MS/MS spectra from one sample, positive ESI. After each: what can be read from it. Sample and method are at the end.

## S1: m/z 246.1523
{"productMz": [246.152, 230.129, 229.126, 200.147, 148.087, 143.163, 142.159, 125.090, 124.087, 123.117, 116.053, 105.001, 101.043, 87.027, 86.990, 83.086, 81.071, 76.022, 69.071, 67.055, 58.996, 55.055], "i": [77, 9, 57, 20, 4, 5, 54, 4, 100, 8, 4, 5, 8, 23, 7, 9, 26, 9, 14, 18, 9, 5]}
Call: Ion formula C12H24NO2S+; adduct and structure open. Confidence 0.99. tR 3.8 min.
Assigned peaks: m/z 246.152 C12H24NO2S+ precursor | m/z 229.126 C12H21O2S+ | m/z 200.147 C11H22NS+ | m/z 142.159 C9H20N+ | m/z 123.117 C9H15+ | m/z 116.053 C5H10NS+ | m/z 105.001 C3H5O2S+ | m/z 101.043 C5H9S+ | m/z 87.027 C4H7S+ | m/z 86.990 C3H3OS+ | m/z 83.086 C6H11+ | m/z 81.071 C6H9+ | m/z 76.022 C2H6NS+ | m/z 69.071 C5H9+ | m/z 67.055 C5H7+ | m/z 58.996 C2H3S+ | m/z 55.055 C4H7+

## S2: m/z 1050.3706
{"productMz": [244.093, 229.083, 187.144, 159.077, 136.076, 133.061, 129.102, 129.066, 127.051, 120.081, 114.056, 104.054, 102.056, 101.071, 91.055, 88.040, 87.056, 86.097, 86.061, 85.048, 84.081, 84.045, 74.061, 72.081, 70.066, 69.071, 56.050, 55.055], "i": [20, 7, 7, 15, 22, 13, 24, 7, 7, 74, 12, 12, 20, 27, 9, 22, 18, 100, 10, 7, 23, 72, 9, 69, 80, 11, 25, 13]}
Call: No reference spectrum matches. Formula: undetermined. Small ions: 159.077 C6H11N2O3+, 136.076 C8H10NO+, 129.102 C6H13N2O+, 129.066 C5H9N2O2+, 127.051 C5H7N2O2+, 120.081 C8H10N+, 114.056 C5H8NO2+, 102.056 C4H8NO2+, 101.071 C4H9N2O+, 91.055 C7H7+, 88.040 C3H6NO2+, 87.056 C3H7N2O+, 86.097 C5H12N+, 86.061 C4H8NO+, 84.081 C5H10N+, 84.045 C4H6NO+, 72.081 C4H10N+. Possible markers: 136.076 (tyrosine immonium), 120.081 (phenylalanine immonium), 86.097 (leucine or isoleucine immonium). tR 4.1 min.

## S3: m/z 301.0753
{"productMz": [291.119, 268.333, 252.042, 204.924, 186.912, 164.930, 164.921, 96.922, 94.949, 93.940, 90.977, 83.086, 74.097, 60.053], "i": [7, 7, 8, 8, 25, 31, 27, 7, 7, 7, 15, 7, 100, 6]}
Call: Tentative composition C18H15NaOP+. Another ion of the same compound would help confirm this. Some main peaks are unassigned, so the spectrum may be mixed. tR 4.2 min.

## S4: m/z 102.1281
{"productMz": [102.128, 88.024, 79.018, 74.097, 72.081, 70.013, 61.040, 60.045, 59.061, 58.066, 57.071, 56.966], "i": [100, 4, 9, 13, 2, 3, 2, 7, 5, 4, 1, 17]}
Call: C6H16N+; most likely C6H15N as [M+H]+. No structure assigned. tR 5.0 min.

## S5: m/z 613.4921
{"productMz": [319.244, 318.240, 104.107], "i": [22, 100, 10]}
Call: Tentative composition C36H66N2NaO4+. Confidence 0.50. tR 5.4 min.
Assigned peaks: m/z 318.240 C18H33NNaO2+ | m/z 104.107 C5H14NO+

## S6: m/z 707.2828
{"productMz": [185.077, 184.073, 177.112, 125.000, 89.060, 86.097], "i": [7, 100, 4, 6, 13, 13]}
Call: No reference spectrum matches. Formula: undetermined. Small ions: 89.060 C4H9O2+, 86.097 C5H12N+. tR 5.7 min.

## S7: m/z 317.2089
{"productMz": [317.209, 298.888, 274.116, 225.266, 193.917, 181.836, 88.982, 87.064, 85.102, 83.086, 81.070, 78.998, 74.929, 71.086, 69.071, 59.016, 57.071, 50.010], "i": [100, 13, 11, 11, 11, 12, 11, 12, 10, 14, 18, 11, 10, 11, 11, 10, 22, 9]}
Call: Ion formula C18H30NaO3+; adduct and structure open. Another ion of the same compound would help confirm this. tR 5.7 min.

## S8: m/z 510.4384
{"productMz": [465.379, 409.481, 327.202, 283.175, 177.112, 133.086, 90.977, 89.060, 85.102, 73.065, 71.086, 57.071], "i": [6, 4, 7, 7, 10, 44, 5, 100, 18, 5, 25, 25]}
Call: [M+NH4]+ of C27H56O7; a weak lead is CCCCCCCCCCCCCCCOCCOCCOCCOCCOCCOCCO or something close to it. Class: Organooxygen compounds. Confidence 0.64. tR 6.0 min.
Possible structures for C27H56O7 [M+NH4]+ (probability): CCCCCCCCCCCCCCCOCCOCCOCCOCCOCCOCCO 0.64 | other 0.36
Assigned peaks: m/z 465.379 C25H53O7+ | m/z 283.175 C12H27O7+ | m/z 85.102 C6H13+ | m/z 73.065 C4H9O+ | m/z 71.086 C5H11+ | m/z 57.071 C4H9+

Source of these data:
Organism: Homo sapiens
Acquired on: Q Exactive
Study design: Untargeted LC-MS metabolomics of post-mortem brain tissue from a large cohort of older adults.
Material: brain tissue
Dataset: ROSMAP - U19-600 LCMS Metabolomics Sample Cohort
